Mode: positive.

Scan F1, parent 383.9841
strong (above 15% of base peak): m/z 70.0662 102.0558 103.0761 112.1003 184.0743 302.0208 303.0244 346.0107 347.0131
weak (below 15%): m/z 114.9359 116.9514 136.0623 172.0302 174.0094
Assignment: By mass alone: 102.0558 C4H8NO2+, 70.0662 C4H8N+. Often a marker: 70.0662 (proline immonium); isomers are possible. Elutes at 1.6 min.

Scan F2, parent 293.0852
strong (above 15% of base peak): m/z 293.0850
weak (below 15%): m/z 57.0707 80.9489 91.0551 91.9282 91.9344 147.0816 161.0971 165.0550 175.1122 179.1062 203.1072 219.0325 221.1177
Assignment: Ranked ion formulas (unconfirmed): C15H17O4S+ (70% of fragment height). If right, neutral C15H16O4S, [M+H]+. If C15H17O4S+: main product ions: 221.1177 C13H17O3+, 203.1072 C13H15O2+, 175.1122 C12H15O+, 165.0550 C9H9O3+, 161.0971 C11H13O+, 147.0816 C10H11O+, 91.0551 C7H7+, 57.0707 C4H9+. Elutes at 2.6 min.

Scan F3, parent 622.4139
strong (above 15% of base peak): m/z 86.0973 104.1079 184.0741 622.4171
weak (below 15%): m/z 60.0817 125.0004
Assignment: A weak lead: PC 23:1;O, C31H61NO9P, [M]+. A better scan would help confirm this. (p = 0.69). Elutes at 4.9 min.
Peak assignments: m/z 622.4171 precursor | m/z 125.0004 C2H6O4P+ | m/z 104.1079 C5H14NO+ | m/z 86.0973 C5H12N+

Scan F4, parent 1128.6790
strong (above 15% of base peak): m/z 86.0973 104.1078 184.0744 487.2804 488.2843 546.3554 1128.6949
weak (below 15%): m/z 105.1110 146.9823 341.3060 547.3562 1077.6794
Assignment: By mass alone: 104.1078 C5H14NO+, 86.0973 C5H12N+. Often a marker: 104.1078 (choline); isomers are possible. Elutes at 4.9 min.

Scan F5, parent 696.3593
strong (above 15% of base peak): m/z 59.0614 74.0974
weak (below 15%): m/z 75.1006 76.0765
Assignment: By mass alone: 74.0974 C4H12N+, 59.0614 C2H7N2+. Elutes at 6.9 min.

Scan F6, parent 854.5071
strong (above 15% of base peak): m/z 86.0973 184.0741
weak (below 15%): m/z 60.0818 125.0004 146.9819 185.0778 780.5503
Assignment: By mass alone: 86.0973 C5H12N+, 60.0818 C3H10N+. Elutes at 11.0 min.

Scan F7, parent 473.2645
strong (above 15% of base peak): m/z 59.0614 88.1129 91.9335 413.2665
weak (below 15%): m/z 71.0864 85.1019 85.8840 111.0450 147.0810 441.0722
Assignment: By mass alone: 88.1129 C5H14N+, 85.1019 C6H13+, 71.0864 C5H11+, 59.0614 C2H7N2+. Ranked ion formulas (unconfirmed): C26H37N2O6+ (79% of fragment height). Elutes at 13.3 min.

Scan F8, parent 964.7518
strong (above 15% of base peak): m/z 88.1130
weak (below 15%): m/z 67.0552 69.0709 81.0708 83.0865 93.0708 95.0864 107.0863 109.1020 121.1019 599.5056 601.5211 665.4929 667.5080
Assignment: By mass alone: 109.1020 C8H13+, 95.0864 C7H11+, 93.0708 C7H9+, 88.1130 C5H14N+, 81.0708 C6H9+, 67.0552 C5H7+. Elutes at 15.6 min.

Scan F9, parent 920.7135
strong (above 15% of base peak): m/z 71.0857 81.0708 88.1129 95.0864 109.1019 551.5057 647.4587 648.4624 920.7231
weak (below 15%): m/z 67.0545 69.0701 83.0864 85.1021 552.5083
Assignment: By mass alone: 109.1019 C8H13+, 95.0864 C7H11+, 88.1129 C5H14N+, 85.1021 C6H13+, 83.0864 C6H11+, 81.0708 C6H9+, 71.0857 C5H11+, 69.0701 C5H9+, 67.0545 C5H7+. Elutes at 16.4 min.

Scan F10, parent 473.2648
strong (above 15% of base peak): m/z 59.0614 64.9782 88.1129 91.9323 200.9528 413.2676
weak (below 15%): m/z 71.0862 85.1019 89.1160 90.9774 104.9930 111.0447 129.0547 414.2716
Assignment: By mass alone: 88.1129 C5H14N+, 71.0862 C5H11+, 59.0614 C2H7N2+. Elutes at 16.4 min.

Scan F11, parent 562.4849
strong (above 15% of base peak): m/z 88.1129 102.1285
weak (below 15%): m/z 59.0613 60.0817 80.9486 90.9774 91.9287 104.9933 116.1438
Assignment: By mass alone: 116.1438 C7H18N+, 102.1285 C6H16N+, 88.1129 C5H14N+. Ranked ion formulas (unconfirmed): C35H64NO4+ (61% of fragment height). Elutes at 17.8 min.

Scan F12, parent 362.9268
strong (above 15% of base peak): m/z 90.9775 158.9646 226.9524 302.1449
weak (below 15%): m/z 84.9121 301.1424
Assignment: Likely inorganic or metal-containing ion. (p = 0.80). Elutes at 19.0 min.

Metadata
Mass spectrometer: Q-Exactive
Preparation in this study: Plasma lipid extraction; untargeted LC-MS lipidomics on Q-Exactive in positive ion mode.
Sample: run type: pooled QC
Dataset: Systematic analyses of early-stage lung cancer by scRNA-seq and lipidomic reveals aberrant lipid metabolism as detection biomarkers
